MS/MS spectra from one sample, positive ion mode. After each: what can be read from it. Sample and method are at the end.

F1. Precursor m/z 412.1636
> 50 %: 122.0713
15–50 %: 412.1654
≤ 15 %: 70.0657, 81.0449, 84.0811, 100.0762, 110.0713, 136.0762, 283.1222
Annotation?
Mass differences fit C5H7NO3 to 283.1222. By mass alone: 122.0713 C6H8N3+, 110.0713 C5H8N3+. Elutes at 34 s.

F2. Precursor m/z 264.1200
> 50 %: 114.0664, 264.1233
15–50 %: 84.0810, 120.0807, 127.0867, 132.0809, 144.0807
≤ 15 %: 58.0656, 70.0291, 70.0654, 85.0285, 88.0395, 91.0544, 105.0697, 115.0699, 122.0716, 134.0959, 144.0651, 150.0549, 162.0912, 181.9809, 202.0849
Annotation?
By mass alone: 127.0867 C6H11N2O+, 120.0807 C8H10N+, 114.0664 C4H8N3O+, 84.0810 C5H10N+, 70.0654 C4H8N+. Often a marker: 120.0807 (phenylalanine immonium), 84.0810 (lysine or pipecolate immonium); isomers are possible. Elutes at 30 s.

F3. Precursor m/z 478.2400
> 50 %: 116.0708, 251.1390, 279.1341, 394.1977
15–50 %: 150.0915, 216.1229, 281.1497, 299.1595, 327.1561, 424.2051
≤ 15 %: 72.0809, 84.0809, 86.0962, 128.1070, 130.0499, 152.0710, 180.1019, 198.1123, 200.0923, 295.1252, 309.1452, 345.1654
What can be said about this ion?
By mass alone: 152.0710 C8H10NO2+, 150.0915 C9H12NO+, 116.0708 C5H10NO2+, 86.0962 C5H12N+, 72.0809 C4H10N+. Elutes at 32 s.

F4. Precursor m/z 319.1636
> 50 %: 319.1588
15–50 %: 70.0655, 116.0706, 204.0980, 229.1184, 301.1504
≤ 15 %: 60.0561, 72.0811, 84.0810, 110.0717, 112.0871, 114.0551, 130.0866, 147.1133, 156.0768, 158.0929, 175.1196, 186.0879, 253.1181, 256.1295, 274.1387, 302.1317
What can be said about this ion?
By mass alone: 156.0768 C6H10N3O2+, 116.0706 C5H10NO2+, 84.0810 C5H10N+, 72.0811 C4H10N+, 70.0655 C4H8N+. Often a marker: 84.0810 (lysine or pipecolate immonium), 70.0655 (proline immonium); isomers are possible. Elutes at 19 s.

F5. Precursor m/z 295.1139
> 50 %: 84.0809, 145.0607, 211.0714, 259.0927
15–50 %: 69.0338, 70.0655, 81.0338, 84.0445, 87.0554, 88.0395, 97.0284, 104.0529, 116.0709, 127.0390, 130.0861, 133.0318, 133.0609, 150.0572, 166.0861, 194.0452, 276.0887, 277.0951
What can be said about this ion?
Mass differences fit 2 H2O to 259.0927, C6H10O5 to 133.0609. Best ion formula, uncertain: C10H19N2O8+. This ion alone may not settle the call. Elutes at 19 s.

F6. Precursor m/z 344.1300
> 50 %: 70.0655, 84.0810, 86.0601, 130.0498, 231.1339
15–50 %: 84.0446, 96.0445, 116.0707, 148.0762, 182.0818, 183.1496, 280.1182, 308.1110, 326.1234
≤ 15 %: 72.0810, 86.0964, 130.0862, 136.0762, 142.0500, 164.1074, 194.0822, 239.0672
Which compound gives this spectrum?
By mass alone: 130.0498 C5H8NO3+, 86.0601 C4H8NO+, 84.0810 C5H10N+, 84.0446 C4H6NO+, 70.0655 C4H8N+. Often a marker: 84.0810 (lysine or pipecolate immonium), 84.0446 (glutamate or glutamine fragment), 70.0655 (proline immonium); isomers are possible. Elutes at 24 s.

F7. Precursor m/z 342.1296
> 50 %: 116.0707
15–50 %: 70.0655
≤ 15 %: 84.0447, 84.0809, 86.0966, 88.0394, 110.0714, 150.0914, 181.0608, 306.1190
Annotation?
Peaks explained: 116.0707 C5H10NO2+, 70.0655 C4H8N+. Ion C14H20N3O7+, likely [M+H]+ of C14H19N3O7; structure open. Elutes at 31 s.
Possible structures (probability): O=C(O)CC(NC(=O)C1CCC(=O)N1)C(=O)N1CCCC1C(=O)O as [M+H]+ (in silico) 21%; Glu-Asp-Pro, NC(CCC(=O)O)C(=O)NC(CC(=O)O)C(=O)N1CCCC1C(=O)O as [M+H-H2O]+ 3%; not listed 76%

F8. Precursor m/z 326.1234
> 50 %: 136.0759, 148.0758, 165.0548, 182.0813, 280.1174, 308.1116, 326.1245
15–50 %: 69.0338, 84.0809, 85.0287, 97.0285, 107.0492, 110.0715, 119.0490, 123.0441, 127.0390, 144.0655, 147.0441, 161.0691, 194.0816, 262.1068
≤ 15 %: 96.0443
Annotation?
Mass differences fit CH2O2 to 280.1174, CH2O2 + H2O to 262.1068, C5H8O4 to 194.0816, C8H13NO5 to 123.0441. Main product ions: 280.1174 C14H18NO5+, 165.0548 C9H9O3+, 148.0758 C9H10NO+, 136.0759 C8H10NO+. Composition C15H20NO7+; not identified further. Likely class: Carboxylic acids and derivatives. Elutes at 21 s.

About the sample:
Sample origin: Mus musculus
Acquired on: Q Exactive
Latitude and longitude as deposited: 40.10 N, 107.25 W
Strain: C57BL/6N
Material: feces
Social defeat: SD
Time: day 62
Treatment: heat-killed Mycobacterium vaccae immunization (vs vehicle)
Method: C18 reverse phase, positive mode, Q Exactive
Setting: normal light:dark cycle
Study: ONR Primary - Stool
